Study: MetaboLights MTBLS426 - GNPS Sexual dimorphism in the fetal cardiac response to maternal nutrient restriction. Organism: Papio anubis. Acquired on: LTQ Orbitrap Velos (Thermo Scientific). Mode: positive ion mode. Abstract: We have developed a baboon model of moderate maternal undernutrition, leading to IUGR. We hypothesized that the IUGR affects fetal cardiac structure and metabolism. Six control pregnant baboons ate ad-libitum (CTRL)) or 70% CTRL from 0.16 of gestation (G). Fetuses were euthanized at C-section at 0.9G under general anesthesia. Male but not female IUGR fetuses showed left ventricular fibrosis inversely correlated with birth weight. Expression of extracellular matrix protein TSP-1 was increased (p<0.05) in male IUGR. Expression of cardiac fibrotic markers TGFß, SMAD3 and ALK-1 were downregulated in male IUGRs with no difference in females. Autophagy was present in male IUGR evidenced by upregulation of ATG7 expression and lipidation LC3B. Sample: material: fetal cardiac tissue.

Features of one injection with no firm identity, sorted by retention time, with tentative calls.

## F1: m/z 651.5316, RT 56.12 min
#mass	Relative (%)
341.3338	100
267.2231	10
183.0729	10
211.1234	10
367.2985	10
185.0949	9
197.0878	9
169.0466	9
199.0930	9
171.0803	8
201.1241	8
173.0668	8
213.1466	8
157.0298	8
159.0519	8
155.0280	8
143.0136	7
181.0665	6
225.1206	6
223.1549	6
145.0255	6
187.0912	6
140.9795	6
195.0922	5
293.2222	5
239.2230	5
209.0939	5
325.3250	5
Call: Composition C43H71O4+; not identified further. This scan alone may not settle the call. Much of the strong signal is not assigned to this ion.

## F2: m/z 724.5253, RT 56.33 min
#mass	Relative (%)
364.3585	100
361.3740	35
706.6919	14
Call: Composition C41H75NO7P+; not identified further. This scan alone may not settle the call. Confidence 0.98.
Peaks: 364.3585 = C24H46NO+

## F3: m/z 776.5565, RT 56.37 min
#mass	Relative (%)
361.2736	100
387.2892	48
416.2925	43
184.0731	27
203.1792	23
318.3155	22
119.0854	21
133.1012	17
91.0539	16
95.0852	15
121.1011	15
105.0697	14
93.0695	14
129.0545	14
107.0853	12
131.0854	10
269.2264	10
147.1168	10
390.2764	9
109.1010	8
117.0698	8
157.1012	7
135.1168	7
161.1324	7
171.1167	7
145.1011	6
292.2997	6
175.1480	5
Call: Tentative composition C45H79NO7P+. Class: Glycerophospholipids. Confidence 0.87.
Peaks: 91.0539 = C7H7+; 93.0695 = C7H9+; 95.0852 = C7H11+; 105.0697 = C8H9+; 107.0853 = C8H11+; 109.1010 = C8H13+; 117.0698 = C9H9+; 119.0854 = C9H11+; 121.1011 = C9H13+; 129.0545 = C6H9O3+; 131.0854 = C10H11+; 133.1012 = C10H13+; 135.1168 = C10H15+; 145.1011 = C11H13+; 147.1168 = C11H15+; 157.1012 = C12H13+; 161.1324 = C12H17+; 171.1167 = C13H15+; 175.1480 = C13H19+; 184.0731 = C5H15NO4P+; 203.1792 = C15H23+; 269.2264 = C20H29+; 292.2997 = C20H38N+; 318.3155 = C22H40N+; 361.2736 = C23H37O3+; 387.2892 = C25H39O3+

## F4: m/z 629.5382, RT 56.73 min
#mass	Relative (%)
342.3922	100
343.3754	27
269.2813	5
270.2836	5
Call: Tentative composition C41H71O4+. What was isolated is the M+2 isotope of that ion.

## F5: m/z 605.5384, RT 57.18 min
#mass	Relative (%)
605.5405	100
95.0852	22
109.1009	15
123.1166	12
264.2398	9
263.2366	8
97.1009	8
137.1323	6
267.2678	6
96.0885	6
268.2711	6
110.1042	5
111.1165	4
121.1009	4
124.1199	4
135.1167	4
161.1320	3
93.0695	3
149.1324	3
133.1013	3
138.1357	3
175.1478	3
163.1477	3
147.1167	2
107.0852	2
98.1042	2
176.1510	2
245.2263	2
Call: Candidate ion formulas, none certain: C41H69N2O+ (72% of fragment height). Low-mass fragments fit 163.1477 C12H19+, 161.1320 C12H17+, 149.1324 C11H17+, 147.1167 C11H15+, 137.1323 C10H17+, 135.1167 C10H15+, 133.1013 C10H13+, 123.1166 C9H15+, 121.1009 C9H13+, 111.1165 C8H15+, 109.1009 C8H13+, 107.0852 C8H11+, 97.1009 C7H13+, 95.0852 C7H11+, 93.0695 C7H9+.

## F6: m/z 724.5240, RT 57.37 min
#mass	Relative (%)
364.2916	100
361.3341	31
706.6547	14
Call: Composition C41H75NO7P+; not identified further. This scan alone may not settle the call.

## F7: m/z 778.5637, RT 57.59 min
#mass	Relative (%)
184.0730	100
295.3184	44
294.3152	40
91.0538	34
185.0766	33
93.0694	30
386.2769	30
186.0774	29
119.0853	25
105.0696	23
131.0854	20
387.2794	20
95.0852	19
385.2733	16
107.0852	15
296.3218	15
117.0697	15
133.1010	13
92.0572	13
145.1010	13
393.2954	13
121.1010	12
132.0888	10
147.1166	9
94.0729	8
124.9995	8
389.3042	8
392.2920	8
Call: Low-mass fragments fit 147.1166 C11H15+, 145.1010 C11H13+, 133.1010 C10H13+, 131.0854 C10H11+, 121.1010 C9H13+, 119.0853 C9H11+, 117.0697 C9H9+, 107.0852 C8H11+, 105.0696 C8H9+, 95.0852 C7H11+, 93.0694 C7H9+, 91.0538 C7H7+.

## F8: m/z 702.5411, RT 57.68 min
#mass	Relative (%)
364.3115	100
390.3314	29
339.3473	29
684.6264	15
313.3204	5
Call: Tentative composition C39H77NO7P+. Class: Glycerophospholipids. Confidence 0.72.
